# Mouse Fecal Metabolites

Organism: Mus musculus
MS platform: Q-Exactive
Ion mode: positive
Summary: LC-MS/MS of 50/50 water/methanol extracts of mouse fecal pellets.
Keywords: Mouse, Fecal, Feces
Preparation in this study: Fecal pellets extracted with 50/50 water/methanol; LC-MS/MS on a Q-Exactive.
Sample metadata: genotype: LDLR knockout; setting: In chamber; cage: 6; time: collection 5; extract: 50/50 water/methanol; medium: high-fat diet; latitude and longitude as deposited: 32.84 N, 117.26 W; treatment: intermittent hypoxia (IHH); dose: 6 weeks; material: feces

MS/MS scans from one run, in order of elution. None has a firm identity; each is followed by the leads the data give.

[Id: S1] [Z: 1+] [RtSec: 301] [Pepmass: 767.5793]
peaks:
[357.2784,10000] = C24H37O2+
[358.2816,2905]
[339.2678,1390] = C24H35O+
[215.1792,1003] = C16H23+
[135.1169,885] = C10H15+
[81.0699,715] = C6H9+
[195.1382,712] = C12H19O2+
[221.1533,673] = C14H21O2+
[175.1481,668] = C13H19+
[149.1324,667] = C11H17+
[161.1323,660] = C12H17+
[321.2568,617] = C24H33+
[95.0854,616] = C7H11+
[147.1168,606] = C11H15+
Result: Tentatively CC(CCC(=O)OC1CCC2(C)C(CCC3C2CC(O)C2(C)C(C(C)CCC(=O)O)CCC32)C1)C1CCC2C3CCC4CC(O)CCC4(C)C3CC(O)C12C or a related isomer (C48H78O7, [M+H]+). (p = 0.51)

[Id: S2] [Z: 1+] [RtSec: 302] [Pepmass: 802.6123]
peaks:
[357.2784,10000] = C24H37O2+
[358.2816,2803]
[339.2676,1185] = C24H35O+
[355.2628,851] = C24H35O2+
[375.2884,697] = C24H39O3+
[215.1792,623] = C16H23+
[373.2733,524] = C24H37O3+
[195.1380,511] = C12H19O2+
[356.2659,497]
[410.3257,473] = C24H44NO4+
[135.1169,462] = C10H15+
[221.1533,445] = C14H21O2+
[175.1481,402] = C13H19+
[161.1322,396]
Result: Tentative composition C48H84NO8+. This ion alone may not settle the call. (p = 0.79)

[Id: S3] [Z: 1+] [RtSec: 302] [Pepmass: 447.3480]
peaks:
[149.0960,10000] = C10H13O+
[150.0993,4937]
[95.0853,4553] = C7H11+
[165.0910,4514] = C10H13O2+
[81.0700,3110] = C6H9+
[85.0287,2986] = C4H5O2+
[411.2057,2484]
[429.2166,2465]
[67.0550,2455] = C5H7+
[93.0708,2388] = C7H9+
[109.1023,2374] = C8H13+
[166.0550,2294]
[366.3072,2238]
[107.0865,2014] = C8H11+
Result: The ion is C28H47O4+. A better scan would help confirm this. (p = 0.96)

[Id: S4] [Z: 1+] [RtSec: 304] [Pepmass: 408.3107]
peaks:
[355.2627,10000] = C24H35O2+
[357.2782,9575]
[337.2518,4395] = C24H33O+
[373.2733,3701] = C24H37O3+
[356.2661,3081]
[338.2552,1333]
[339.2674,1221]
[135.1169,1093] = C10H15+
[374.2767,1091]
[215.1794,1027] = C16H23+
[149.0961,1017] = C10H13O+
[319.2412,993] = C24H31+
[161.1322,988] = C12H17+
[121.1012,972] = C9H13+
Result: Tentatively 7alpha-hydroxy-3-oxo-5beta-cholan-24-oate, CC(CCC(=O)O)C1CCC2C3C(O)CC4CC(=O)CCC4(C)C3CCC12C or a related isomer (C24H38O4, [M+NH4]+). (p = 0.68).
Ranked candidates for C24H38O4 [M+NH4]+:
  7alpha-hydroxy-3-oxo-5beta-cholan-24-oate, CC(CCC(=O)O)C1CCC2C3C(O)CC4CC(=O)CCC4(C)C3CCC12C 41%
  12alpha-hydroxy-3-oxo-5beta-cholan-24-oate, CC(CCC(=O)O)C1CCC2C3CCC4CC(=O)CCC4(C)C3CC(O)C12C 24%
  3beta-Hydroxy-11-oxo-5beta-cholan-24-oic Acid, CC(CCC(=O)O)C1CCC2C3CCC4CC(O)CCC4(C)C3C(=O)CC12C 6%
  CC(CCC(=O)O)C1CCC2C3CC(=O)C4CC(O)CCC4(C)C3CCC12C 5%
  none of these 24%

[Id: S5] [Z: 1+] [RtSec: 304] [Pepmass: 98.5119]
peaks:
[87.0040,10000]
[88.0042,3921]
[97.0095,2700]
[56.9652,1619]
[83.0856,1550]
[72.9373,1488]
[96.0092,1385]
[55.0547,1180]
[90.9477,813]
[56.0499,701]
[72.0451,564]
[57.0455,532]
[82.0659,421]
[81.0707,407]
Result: No confident match or formula.

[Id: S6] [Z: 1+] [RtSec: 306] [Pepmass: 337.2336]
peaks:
[321.2570,10000]
[126.0221,2393]
[81.0700,2354] = C6H9+
[95.0855,2306] = C7H11+
[321.1819,2153]
[121.1013,1421] = C9H13+
[159.1168,1421] = C12H15+
[107.0855,1410] = C8H11+
[93.0698,1372] = C7H9+
[109.1012,1261] = C8H13+
[133.1013,1182] = C10H13+
[119.0856,1143] = C9H11+
[105.0700,1124] = C8H9+
[135.1169,1122] = C10H15+
Result: The ion is C18H34NaO4+. This ion alone may not settle the call. (p = 0.92)

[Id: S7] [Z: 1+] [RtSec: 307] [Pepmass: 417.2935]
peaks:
[145.0609,10000] = C5H9N2O3+
[106.0499,5747] = C3H8NO3+
[312.2523,2827] = C18H34NO3+
[237.2211,2188] = C16H29O+
[399.2918,1968]
[60.0448,1388] = C2H6NO+
[116.0343,1262] = C4H6NO3+
[266.2471,1125] = C17H32NO+
[284.2578,1080] = C17H34NO2+
[163.0713,933] = C5H11N2O4+
[381.2753,880] = C21H37N2O4+
[95.0855,787] = C7H11+
[97.1013,745] = C7H13+
[135.1168,742] = C10H15+
Result: Ion C21H41N2O6+, likely [M+H]+ of C21H40N2O6; structure open. A better scan would help confirm this. (p = 0.81).
Ranked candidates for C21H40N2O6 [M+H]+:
  CCCCCCCCCCCCCC(O)CC(=O)NCC(=O)NC(CO)C(=O)O (in silico) 12%
  CC(C)CCCCCCCCCCC(O)CC(=O)NCC(=O)NC(CO)C(=O)O (in silico) 5%
  none of these 83%

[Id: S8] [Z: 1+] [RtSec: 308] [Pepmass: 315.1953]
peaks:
[187.1119,10000] = C13H15O+
[315.1950,5605] = precursor
[188.1152,1560]
[76.0395,1249]
[269.1895,1011] = C19H25O+
[256.0028,854]
[199.1119,847] = C14H15O+
[95.0855,781] = C7H11+
[149.0962,731] = C10H13O+
[147.0805,668] = C10H11O+
[81.0700,656] = C6H9+
[213.1274,633] = C15H17O+
[255.2314,630]
[227.1431,623] = C16H19O+
Result: Tentatively CC(C)c1ccc2c(c1)C(=O)CC1C(C)(C(=O)O)CCCC21C or a related isomer (C20H26O3, [M+H]+). Likely class: Prenol lipids. A better scan would help confirm this. (p = 0.64).
Ranked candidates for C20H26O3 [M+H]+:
  CC(C)c1ccc2c(c1)C(=O)CC1C(C)(C(=O)O)CCCC21C 47%
  CC(C)c1ccc2c(c1)C(=O)CC1C(C)(OC=O)CCCC21C 7%
  CC(C)c1ccc2c(c1)C(=O)CC1(C)C(C(=O)O)CCCC21C 5%
  none of these 41%

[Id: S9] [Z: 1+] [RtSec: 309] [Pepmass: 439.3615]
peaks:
[439.3651,10000] = precursor
[89.0597,7075]
[155.0105,6074]
[299.2573,5947] = C18H35O3+
[133.0861,4263]
[71.0858,3367] = C5H11+
[158.0945,3337]
[87.0441,3318] = C4H7O2+
[57.0703,2925] = C4H9+
[85.1012,2913] = C6H13+
[95.0856,2886] = C7H11+
[70.0654,2803] = C4H8N+
[109.1014,2383] = C8H13+
[83.0857,2358] = C6H11+
Result: Ion C24H47N4O3+, likely [M+H]+ of C24H46N4O3; structure open. A better scan would help confirm this. (p = 0.88)

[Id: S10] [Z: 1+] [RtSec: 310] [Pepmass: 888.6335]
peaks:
[184.0734,10000] = C5H15NO4P+
[104.1069,6694] = C5H14NO+
[496.3399,3428] = C24H51NO7P+
[86.0964,994] = C5H12N+
[497.3432,972]
[478.3293,606]
[185.0770,502]
[105.1103,323]
[124.9998,291]
[60.0812,232]
[479.3298,156]
[313.2733,154]
Result: Tentative composition C48H91NO11P+. A better scan would help confirm this. (p = 0.73)

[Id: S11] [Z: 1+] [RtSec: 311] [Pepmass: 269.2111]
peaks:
[155.1066,10000] = C9H15O2+
[125.0962,3386] = C8H13O+
[251.2001,2111] = C16H27O2+
[81.0699,2031] = C6H9+
[141.1275,1949] = C9H17O+
[223.2056,1884] = C15H27O+
[95.0855,1556] = C7H11+
[109.1012,1327] = C8H13+
[67.0545,1323] = C5H7+
[121.1012,1241] = C9H13+
[156.1099,1042]
[135.1168,998] = C10H15+
[97.1012,978] = C7H13+
[55.0183,951] = C3H3O+
Result: A weak lead: FA 16:2;O, C16H28O3, [M+H]+. (p = 0.55)

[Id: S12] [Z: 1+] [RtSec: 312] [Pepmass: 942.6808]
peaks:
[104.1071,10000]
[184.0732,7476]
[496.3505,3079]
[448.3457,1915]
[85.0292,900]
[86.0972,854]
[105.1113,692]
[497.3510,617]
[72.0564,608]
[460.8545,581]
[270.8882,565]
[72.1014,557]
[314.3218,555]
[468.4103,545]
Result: Low-mass fragments fit 104.1071 C5H14NO+, 86.0972 C5H12N+, 85.0292 C4H5O2+. Commonly read as 104.1071 (choline), though other structures fit.

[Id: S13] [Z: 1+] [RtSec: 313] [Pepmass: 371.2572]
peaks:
[355.2628,10000]
[357.2782,4309]
[356.2662,3005]
[159.1168,2489] = C12H15+
[161.1324,2001] = C12H17+
[147.1169,2000] = C11H15+
[337.2518,1989]
[85.0285,1964] = C4H5O2+
[135.1169,1824] = C10H15+
[95.0855,1816] = C7H11+
[81.0699,1692] = C6H9+
[121.1012,1649] = C9H13+
[107.0856,1647] = C8H11+
[213.1637,1505] = C16H21+
Result: Tentative composition C24H35O3+. (p = 0.86)

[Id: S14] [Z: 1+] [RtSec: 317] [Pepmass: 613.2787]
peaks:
[462.2675,10000]
[87.0441,6084] = C4H7O2+
[337.2519,5137]
[126.0221,4297] = C2H8NO3S+
[480.2782,3477]
[463.2709,3472]
[319.2416,2145]
[498.2885,1827] = C23H48NO6S2+
[227.1432,1709] = C16H19O+
[208.0642,1538] = C7H14NO4S+
[209.1325,1510]
[338.2560,1425]
[213.1643,1003] = C16H21+
[59.0496,973] = C3H7O+
Result: Tentative composition C26H49N2O10S2+. (p = 0.69).
Ranked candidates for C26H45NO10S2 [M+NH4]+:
  3-Sulfocholyltaurine, CC(CCC(=O)NCCS(=O)(=O)O)C1CCC2C3C(O)CC4CC(OS(=O)(=O)O)CCC4(C)C3CC(O)C12C 17%
  CC(CCC(=O)NCCS(=O)(=O)O)C1CCC2C3C(OS(=O)(=O)O)C(O)C4CC(O)CCC4(C)C3CCC12C 5%
  CC(CCC(=O)NCCS(=O)(=O)O)C1CCC2C3C(OS(=O)(=O)O)CC4CC(O)CCC4(C)C3CC(O)C12C 5%
  none of these 73%

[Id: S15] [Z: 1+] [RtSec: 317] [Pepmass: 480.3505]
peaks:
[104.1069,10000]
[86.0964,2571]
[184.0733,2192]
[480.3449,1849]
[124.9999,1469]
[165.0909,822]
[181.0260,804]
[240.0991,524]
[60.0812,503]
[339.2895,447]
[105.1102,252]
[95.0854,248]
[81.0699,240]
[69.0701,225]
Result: Low-mass fragments fit 104.1069 C5H14NO+, 86.0964 C5H12N+, 60.0812 C3H10N+. Commonly read as 104.1069 (choline), though other structures fit.

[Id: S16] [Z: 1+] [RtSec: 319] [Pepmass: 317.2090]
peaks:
[317.2086,10000] = precursor
[71.0858,3218] = C5H11+
[99.0804,2010] = C6H11O+
[81.0699,1416] = C6H9+
[111.0805,1351] = C7H11O+
[119.0856,1265] = C9H11+
[95.0855,1249] = C7H11+
[91.0541,1198] = C7H7+
[117.0699,1154] = C9H9+
[93.0698,1125] = C7H9+
[131.0857,1107] = C10H11+
[105.0699,1102] = C8H9+
[133.1012,1064] = C10H13+
[151.1117,1063] = C10H15O+
Result: Ion C18H30NaO3+, likely [M+Na]+ of C18H30O3; structure open. (p = 0.75)

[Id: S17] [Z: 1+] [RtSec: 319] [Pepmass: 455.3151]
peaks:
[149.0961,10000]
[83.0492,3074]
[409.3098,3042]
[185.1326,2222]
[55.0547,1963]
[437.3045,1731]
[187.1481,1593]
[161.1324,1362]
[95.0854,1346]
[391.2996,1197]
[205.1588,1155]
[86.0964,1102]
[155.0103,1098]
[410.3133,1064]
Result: Precursor loses H2O to 437.3045, CH2O2 to 409.3098, CH2O2 + H2O to 391.2996. Low-mass fragments fit 161.1324 C12H17+, 95.0854 C7H11+, 86.0964 C5H12N+, 55.0547 C4H7+.

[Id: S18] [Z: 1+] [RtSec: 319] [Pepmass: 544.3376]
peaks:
[104.1070,10000] = C5H14NO+
[184.0735,5522]
[86.0965,2029] = C5H12N+
[485.2641,1714] = C23H43NaO7P+
[146.9818,979] = C2H5NaO4P+
[544.3380,536] = precursor
[486.2670,491]
[124.9999,371]
[105.1103,343]
[60.0812,300]
[339.2890,282]
[89.0596,244]
[95.0855,197]
[528.3439,162]
Result: Ion C26H52NNaO7P+, likely [M+Na]+ of C26H52NO7P; structure open. (p = 0.80)

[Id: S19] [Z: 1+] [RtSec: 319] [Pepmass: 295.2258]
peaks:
[277.2154,10000] = C18H29O2+
[151.1117,6812] = C10H15O+
[93.0698,6548] = C7H9+
[179.1430,6343] = C12H19O+
[81.0700,5776] = C6H9+
[95.0854,5312] = C7H11+
[67.0545,4854] = C5H7+
[107.0855,4832] = C8H11+
[71.0858,4443] = C5H11+
[135.1169,3958] = C10H15+
[109.1012,3728] = C8H13+
[121.1012,3682] = C9H13+
[95.0491,3623] = C6H7O+
[69.0701,3601] = C5H9+
Result: Ion C18H31O3+, likely [M+H]+ of C18H30O3; structure open. Likely class: Fatty Acyls. (p = 0.99)

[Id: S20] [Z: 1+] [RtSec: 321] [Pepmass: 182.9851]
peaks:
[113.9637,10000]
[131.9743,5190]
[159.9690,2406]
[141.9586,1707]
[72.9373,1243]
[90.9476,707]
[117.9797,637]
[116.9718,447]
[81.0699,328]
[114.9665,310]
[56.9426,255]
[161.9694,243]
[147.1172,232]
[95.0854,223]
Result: Likely inorganic or metal-containing ion. (p = 0.80)

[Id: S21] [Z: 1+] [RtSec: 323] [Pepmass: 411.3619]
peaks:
[149.0961,10000] = C10H13O+
[150.0993,1180]
[171.0803,1064] = C12H11O+
[95.0854,758] = C7H11+
[81.0699,735] = C6H9+
[69.0701,492] = C5H9+
[109.1011,453] = C8H13+
[123.1168,302]
[137.1326,231]
[83.0855,220]
[189.1275,210]
[97.1011,176]
[172.0837,172]
[67.0545,158]
Result: Ion C29H47O+, likely [M+H]+ of C29H46O; structure open. (p = 0.81).
Ranked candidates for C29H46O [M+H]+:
  CC(C)=CCCC(C)CCCC(C)=CCCC1(C)CCc2cc(C)c(C)c(C)c2O1 13%
  CC(C)=CCCC(C)=CCCC(C)CCCC1(C)CCc2c(C)cc(C)c(C)c2O1 (in silico) 7%
  none of these 80%

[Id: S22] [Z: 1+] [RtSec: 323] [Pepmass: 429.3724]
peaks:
[149.0960,10000] = C10H13O+
[85.0284,1970] = C4H5O2+
[150.0993,1172]
[81.0699,400] = C6H9+
[95.0854,377]
[69.0701,300]
[429.3766,300] = precursor
[189.1273,228]
[60.0811,220]
[109.1011,204]
[86.0317,160]
[123.1168,146]
[83.0855,140]
[163.1115,127]
Result: Ion C29H49O2+, likely [M+H]+ of C29H48O2; structure open. (p = 0.71).
Ranked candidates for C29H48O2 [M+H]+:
  CC(=CCCC(C)CCCC1(C)CCc2c(C)c(O)c(C)c(C)c2O1)CCCC(C)C 10%
  Cc1cc(C)c2c(c1C)OC(C)(CCCC(C)CCCC(C)CCCC1(C)CO1)CC2 (in silico) 3%
  none of these 87%

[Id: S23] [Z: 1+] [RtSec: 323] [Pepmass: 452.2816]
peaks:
[162.0219,10000] = C5H8NO3S+
[74.0061,2654] = C2H4NS+
[95.0855,2161] = C7H11+
[81.0700,2124] = C6H9+
[120.0114,2010] = C3H6NO2S+
[109.1012,1716] = C8H13+
[107.0856,1182] = C8H11+
[138.0221,1173] = C3H8NO3S+
[121.1012,1168] = C9H13+
[153.0546,1124] = C8H9O3+
[69.0702,1049] = C5H9+
[180.0324,995] = C5H10NO4S+
[149.1326,969] = C11H17+
[123.1169,897] = C9H15+
Result: Tentatively CC(=O)NC(CS(=O)CC=C(C)CCC=C(C)CCC=C(C)CCC=C(C)C)C(=O)O (C25H41NO4S, [M+H]+). (p = 0.51).
Ranked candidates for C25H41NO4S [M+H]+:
  CC(=O)NC(CS(=O)CC=C(C)CCC=C(C)CCC=C(C)CCC=C(C)C)C(=O)O 51%
  none of these 49%

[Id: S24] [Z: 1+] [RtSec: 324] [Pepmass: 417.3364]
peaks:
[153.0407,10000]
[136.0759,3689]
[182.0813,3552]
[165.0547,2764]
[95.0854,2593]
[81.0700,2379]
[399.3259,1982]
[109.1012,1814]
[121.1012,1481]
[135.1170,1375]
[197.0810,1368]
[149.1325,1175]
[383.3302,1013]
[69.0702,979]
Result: The ion is C27H45O3+.

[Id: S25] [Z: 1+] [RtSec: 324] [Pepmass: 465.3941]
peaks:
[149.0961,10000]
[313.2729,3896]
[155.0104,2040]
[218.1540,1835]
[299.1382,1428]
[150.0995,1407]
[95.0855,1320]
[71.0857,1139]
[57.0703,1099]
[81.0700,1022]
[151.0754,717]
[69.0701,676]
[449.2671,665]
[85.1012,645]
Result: Formula candidates: C29H53O4+ (67% of fragment height). Low-mass fragments fit 95.0855 C7H11+, 85.1012 C6H13+, 81.0700 C6H9+, 71.0857 C5H11+, 69.0701 C5H9+, 57.0703 C4H9+.

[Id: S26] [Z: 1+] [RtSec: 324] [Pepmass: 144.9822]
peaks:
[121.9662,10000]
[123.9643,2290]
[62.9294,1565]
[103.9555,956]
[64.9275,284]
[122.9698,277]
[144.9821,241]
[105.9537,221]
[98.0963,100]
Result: Likely inorganic or metal-containing ion. (p = 0.80)

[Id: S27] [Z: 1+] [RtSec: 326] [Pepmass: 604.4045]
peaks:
[103.0389,10000] = C4H7O3+
[87.0441,5518] = C4H7O2+
[71.0858,2479] = C5H11+
[89.0597,2115] = C4H9O2+
[131.0704,1940] = C6H11O3+
[291.2310,1635] = C19H31O2+
[85.1012,1549] = C6H13+
[121.0649,1422] = C8H9O+
[175.0965,1323] = C8H15O4+
[133.0860,1251] = C6H13O3+
[165.0909,1245] = C10H13O2+
[247.2051,1123] = C17H27O+
[57.0703,1118] = C4H9+
[147.0671,1011]
Result: Tentatively CCCCCCCCCc1ccc(OCCOCCOCCOCCOCCOCCOCCOCC(=O)O)cc1 or a related isomer (C31H54O10, [M+NH4]+). (p = 0.52).
Ranked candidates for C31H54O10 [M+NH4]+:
  CCCCCCCCCc1ccc(OCCOCCOCCOCCOCCOCCOCCOCC(=O)O)cc1 39%
  CCC(C)CCC(CC)c1ccc(OCCOCCOCCOCCOCCOCCOCCOCC(=O)O)cc1 5%
  CCCCCCC(C)(C)c1ccc(OCCOCCOCCOCCOCCOCCOCCOCC(=O)O)cc1 (in silico) 3%
  none of these 53%

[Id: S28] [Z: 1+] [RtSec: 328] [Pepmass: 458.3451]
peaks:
[165.0910,10000] = C10H13O2+
[89.0597,8721]
[315.1797,7046] = C16H27O6+
[121.0649,6904] = C8H9O+
[133.0860,5542]
[71.0858,3442] = C5H11+
[85.1012,2336] = C6H13+
[149.0961,2002] = C10H13O+
[441.3221,1782] = C25H45O6+
[57.0703,1648] = C4H9+
[95.0855,1647] = C7H11+
[209.1176,1628] = C12H17O3+
[247.2090,1342]
[316.1829,1333]
Result: Tentatively CCCCCCCCCc1ccc(OCCOCCOCCOCCOCCO)cc1 or a related isomer (C25H44O6, [M+NH4]+). (p = 0.51).
Ranked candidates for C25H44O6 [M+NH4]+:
  CCCCCCC(C)(C)c1ccc(OCCOCCOCCOCCOCCO)cc1 28%
  CCCCCCCCCc1ccc(OCCOCCOCCOCCOCCO)cc1 14%
  none of these 58%

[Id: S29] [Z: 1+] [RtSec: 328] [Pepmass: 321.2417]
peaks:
[81.0699,10000] = C6H9+
[95.0854,8496] = C7H11+
[93.0698,8032] = C7H9+
[303.2305,7148] = C18H32NaO2+
[191.1430,6265]
[67.0545,6182] = C5H7+
[71.0857,6060] = C5H11+
[107.0854,5771] = C8H11+
[57.0703,5645] = C4H9+
[121.1027,5439]
[69.0701,5068] = C5H9+
[109.1012,5034] = C8H13+
[119.0855,4771] = C9H11+
[79.0543,4668] = C6H7+
Result: Tentative composition C18H34NaO3+. This ion alone may not settle the call. (p = 0.76)
